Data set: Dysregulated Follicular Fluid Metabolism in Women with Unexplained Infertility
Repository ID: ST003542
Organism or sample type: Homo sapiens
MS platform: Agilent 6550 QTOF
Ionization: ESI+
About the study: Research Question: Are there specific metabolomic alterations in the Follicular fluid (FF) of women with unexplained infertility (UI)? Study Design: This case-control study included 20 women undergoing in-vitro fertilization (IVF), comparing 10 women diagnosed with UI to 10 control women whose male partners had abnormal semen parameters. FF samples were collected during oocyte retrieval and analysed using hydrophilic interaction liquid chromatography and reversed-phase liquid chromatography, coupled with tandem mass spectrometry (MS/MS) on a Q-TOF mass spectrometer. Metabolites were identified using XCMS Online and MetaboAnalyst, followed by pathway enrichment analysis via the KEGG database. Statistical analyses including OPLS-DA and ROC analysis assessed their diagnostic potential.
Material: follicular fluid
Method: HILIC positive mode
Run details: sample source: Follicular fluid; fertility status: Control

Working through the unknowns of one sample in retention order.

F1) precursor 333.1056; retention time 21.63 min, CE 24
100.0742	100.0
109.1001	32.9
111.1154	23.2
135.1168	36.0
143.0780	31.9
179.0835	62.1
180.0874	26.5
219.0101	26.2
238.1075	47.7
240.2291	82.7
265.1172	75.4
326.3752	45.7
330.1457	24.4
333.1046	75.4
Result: Low-mass fragments fit 111.1154 C8H15+, 109.1001 C8H13+. No formula scored well. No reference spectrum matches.

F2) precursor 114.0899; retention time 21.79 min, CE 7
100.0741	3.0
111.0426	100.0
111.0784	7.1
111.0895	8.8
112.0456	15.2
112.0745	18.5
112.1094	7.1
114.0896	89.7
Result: Ion formula C6H12NO+; adduct and structure open. Possibly formed in the source. Some main peaks are unassigned, so the spectrum may be mixed.

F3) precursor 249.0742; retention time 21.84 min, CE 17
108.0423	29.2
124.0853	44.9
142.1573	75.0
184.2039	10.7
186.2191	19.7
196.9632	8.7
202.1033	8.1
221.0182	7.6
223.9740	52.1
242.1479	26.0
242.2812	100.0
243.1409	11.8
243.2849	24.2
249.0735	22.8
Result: Low-mass fragments fit 124.0853 C6H10N3+. No formula scored well. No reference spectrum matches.

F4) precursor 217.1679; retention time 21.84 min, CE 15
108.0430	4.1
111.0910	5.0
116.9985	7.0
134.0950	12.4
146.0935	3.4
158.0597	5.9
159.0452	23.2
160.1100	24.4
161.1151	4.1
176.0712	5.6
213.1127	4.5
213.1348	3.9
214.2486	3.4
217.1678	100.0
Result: Low-mass fragments fit 160.1100 C11H14N+, 134.0950 C9H12N+, 111.0910 C6H11N2+. No formula scored well. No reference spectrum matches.

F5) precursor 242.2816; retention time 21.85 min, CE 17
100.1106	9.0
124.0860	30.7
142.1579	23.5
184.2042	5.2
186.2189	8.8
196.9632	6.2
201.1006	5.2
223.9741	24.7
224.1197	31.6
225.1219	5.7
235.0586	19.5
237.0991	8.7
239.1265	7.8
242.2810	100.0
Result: Tentative composition C16H36N+.

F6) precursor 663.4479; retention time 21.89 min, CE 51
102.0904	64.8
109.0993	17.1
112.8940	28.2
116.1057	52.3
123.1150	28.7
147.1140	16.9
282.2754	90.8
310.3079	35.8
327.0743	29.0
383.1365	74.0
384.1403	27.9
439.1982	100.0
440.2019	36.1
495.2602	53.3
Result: [M+H]+ of C42H63O4P; a weak lead is Tris(2,4-di-tert-butylphenyl)phosphate, CC(C)(C)c1ccc(OP(=O)(Oc2ccc(C(C)(C)C)cc2C(C)(C)C)Oc2ccc(C(C)(C)C)cc2C(C)(C)C)c(C(C)(C)C)c1 or something close to it. Some main peaks are unassigned, so the spectrum may be mixed.

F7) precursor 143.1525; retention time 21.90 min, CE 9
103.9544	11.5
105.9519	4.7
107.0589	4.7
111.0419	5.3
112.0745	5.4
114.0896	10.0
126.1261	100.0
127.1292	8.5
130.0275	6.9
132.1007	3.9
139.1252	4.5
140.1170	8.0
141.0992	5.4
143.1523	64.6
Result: Losses from the precursor: NH3 to 126.1261. Low-mass fragments fit 126.1261 C8H16N+. Formula candidates: C8H19N2+ (score 0.70, explains 22%). Top candidate: [M+H]+ of C8H18N2. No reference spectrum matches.

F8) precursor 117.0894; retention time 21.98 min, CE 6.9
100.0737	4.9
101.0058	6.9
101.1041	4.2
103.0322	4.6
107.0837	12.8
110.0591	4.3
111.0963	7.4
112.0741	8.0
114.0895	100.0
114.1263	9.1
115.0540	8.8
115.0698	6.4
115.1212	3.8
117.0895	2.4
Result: No formula scored well. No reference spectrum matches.

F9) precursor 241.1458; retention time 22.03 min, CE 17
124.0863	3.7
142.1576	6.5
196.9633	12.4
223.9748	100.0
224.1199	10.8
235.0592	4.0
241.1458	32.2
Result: Losses from the precursor: NH3 to 224.1199. No formula scored well. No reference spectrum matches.

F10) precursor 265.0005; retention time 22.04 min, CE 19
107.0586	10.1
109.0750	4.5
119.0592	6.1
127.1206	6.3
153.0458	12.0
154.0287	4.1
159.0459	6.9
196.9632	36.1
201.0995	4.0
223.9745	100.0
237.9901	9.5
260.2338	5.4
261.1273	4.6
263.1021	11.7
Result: No formula scored well. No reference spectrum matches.

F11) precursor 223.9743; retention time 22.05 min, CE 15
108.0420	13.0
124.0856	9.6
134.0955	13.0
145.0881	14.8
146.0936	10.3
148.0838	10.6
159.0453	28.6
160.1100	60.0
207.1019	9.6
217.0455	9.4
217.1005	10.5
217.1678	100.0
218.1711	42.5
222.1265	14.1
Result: No formula scored well. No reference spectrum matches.

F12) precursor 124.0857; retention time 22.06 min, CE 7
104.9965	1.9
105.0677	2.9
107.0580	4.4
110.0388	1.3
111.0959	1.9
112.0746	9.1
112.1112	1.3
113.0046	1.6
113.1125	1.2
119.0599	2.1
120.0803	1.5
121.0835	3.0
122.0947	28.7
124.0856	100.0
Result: Tentative composition C6H10N3+. This ion alone may not settle the call.

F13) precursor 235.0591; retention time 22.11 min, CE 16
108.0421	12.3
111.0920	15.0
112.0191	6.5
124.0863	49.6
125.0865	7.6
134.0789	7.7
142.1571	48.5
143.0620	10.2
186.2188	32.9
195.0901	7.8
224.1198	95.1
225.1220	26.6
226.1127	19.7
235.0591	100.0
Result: No formula scored well. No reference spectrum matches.

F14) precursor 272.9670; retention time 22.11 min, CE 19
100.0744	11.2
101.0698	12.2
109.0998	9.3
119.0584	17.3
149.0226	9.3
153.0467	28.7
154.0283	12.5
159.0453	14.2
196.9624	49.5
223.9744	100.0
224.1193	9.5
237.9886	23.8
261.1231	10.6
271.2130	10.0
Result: No formula scored well. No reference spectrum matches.

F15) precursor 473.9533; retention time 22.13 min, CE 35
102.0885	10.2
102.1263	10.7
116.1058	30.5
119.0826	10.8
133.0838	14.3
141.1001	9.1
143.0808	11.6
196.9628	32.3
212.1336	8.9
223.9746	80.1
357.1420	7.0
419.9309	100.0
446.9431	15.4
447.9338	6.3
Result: Reads as inorganic or metal-containing ion. A better scan would help confirm this. (p = 0.78)

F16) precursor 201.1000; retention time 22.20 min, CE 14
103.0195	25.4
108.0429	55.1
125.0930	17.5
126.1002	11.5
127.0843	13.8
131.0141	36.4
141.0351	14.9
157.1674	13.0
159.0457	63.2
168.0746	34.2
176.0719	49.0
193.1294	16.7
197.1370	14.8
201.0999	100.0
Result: Tentative composition C12H13N2O+. This spectrum alone may not be enough to confirm it. Some main peaks are unassigned, so the spectrum may be mixed.

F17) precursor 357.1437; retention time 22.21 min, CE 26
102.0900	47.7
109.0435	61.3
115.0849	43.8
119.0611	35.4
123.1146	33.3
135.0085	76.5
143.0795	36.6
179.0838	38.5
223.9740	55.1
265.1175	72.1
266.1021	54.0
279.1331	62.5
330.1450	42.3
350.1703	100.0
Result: Low-mass fragments fit 143.0795 C6H11N2O2+, 115.0849 C5H11N2O+. No formula scored well. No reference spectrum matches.

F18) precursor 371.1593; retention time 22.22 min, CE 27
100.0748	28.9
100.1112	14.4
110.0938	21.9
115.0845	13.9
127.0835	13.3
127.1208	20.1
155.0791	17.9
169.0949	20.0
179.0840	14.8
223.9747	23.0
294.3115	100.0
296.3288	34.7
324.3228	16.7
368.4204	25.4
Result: Low-mass fragments fit 100.1112 C6H14N+. No formula scored well. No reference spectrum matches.

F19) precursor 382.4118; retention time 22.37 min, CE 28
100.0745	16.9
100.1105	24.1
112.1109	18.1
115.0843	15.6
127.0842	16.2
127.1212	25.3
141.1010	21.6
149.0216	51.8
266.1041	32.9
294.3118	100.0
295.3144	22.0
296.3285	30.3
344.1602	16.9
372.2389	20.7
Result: Low-mass fragments fit 127.1212 C7H15N2+, 112.1109 C7H14N+, 100.1105 C6H14N+. No formula scored well. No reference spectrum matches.

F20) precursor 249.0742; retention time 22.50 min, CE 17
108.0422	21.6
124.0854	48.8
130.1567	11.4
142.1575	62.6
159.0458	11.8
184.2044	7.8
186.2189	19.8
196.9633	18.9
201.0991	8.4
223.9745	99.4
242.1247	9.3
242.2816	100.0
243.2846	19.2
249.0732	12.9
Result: Low-mass fragments fit 124.0854 C6H10N3+. No formula scored well. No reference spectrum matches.

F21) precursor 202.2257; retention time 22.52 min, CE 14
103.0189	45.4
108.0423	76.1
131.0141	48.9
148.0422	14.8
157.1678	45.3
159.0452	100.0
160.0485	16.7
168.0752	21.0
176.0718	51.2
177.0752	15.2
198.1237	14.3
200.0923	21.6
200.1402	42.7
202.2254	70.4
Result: Losses from the precursor: C2H7N to 157.1678. Low-mass fragments fit 157.1678 C9H21N2+. No formula scored well. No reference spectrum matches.

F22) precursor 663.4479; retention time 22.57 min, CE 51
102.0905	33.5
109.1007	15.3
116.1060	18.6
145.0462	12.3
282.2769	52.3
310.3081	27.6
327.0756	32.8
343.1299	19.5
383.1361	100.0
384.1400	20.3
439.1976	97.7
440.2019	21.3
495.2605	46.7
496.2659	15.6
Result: [M+H]+ of C42H63O4P; a weak lead is Tris(2,4-di-tert-butylphenyl)phosphate, CC(C)(C)c1ccc(OP(=O)(Oc2ccc(C(C)(C)C)cc2C(C)(C)C)Oc2ccc(C(C)(C)C)cc2C(C)(C)C)c(C(C)(C)C)c1 or something close to it. (p = 0.69).
Peak assignments: 495.2605 C30H40O4P+; 439.1976 C26H32O4P+; 383.1361 C22H24O4P+; 327.0756 C18H16O4P+; 109.1007 C8H13+
Structure candidates for C42H63O4P [M+H]+, most likely first: Tris(2,4-di-tert-butylphenyl)phosphate, CC(C)(C)c1ccc(OP(=O)(Oc2ccc(C(C)(C)C)cc2C(C)(C)C)Oc2ccc(C(C)(C)C)cc2C(C)(C)C)c(C(C)(C)C)c1 (39%); not listed (61%)

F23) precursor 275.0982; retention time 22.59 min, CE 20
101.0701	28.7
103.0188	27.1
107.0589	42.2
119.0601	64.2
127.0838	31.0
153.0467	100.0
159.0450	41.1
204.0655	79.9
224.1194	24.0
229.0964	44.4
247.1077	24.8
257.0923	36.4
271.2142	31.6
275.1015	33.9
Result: Low-mass fragments fit 107.0589 C6H7N2+, 101.0701 C4H9N2O+. No formula scored well. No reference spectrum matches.

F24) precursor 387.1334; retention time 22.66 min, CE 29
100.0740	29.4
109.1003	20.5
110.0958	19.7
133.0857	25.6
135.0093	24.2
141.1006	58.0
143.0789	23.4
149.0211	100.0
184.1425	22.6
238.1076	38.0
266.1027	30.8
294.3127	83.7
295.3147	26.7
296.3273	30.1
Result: Low-mass fragments fit 133.0857 C6H13O3+, 110.0958 C7H12N+, 109.1003 C8H13+. No formula scored well. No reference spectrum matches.

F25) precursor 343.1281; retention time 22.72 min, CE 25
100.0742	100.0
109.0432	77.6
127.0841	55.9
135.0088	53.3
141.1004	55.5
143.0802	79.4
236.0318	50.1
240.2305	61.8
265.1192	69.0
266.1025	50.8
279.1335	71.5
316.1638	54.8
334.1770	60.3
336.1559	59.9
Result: Low-mass fragments fit 143.0802 C6H11N2O2+. No formula scored well. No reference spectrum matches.

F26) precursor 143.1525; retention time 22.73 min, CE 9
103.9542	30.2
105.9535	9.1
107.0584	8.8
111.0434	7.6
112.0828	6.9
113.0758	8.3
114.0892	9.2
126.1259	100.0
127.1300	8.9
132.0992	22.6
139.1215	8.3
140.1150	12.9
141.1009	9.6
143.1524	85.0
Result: Losses from the precursor: NH3 to 126.1259. Low-mass fragments fit 126.1259 C8H16N+. No formula scored well. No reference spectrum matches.

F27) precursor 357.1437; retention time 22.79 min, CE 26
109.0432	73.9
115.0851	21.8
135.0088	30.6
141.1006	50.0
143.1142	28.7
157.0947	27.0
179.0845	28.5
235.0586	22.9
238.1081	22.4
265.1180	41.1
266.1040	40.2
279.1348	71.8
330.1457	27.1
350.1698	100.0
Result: Tentative composition C24H21O3+. Possibly formed in the source. Some main peaks are unassigned, so the spectrum may be mixed.

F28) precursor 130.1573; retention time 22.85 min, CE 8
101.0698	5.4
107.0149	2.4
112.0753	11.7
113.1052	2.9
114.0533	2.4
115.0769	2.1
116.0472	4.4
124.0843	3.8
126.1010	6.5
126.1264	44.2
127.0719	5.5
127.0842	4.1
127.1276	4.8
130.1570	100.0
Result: No formula scored well. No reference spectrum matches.

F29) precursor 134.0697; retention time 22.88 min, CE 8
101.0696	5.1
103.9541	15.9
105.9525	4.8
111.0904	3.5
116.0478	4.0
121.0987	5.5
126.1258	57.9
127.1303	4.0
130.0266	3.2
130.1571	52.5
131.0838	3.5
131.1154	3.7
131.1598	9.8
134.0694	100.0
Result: No formula scored well. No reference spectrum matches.
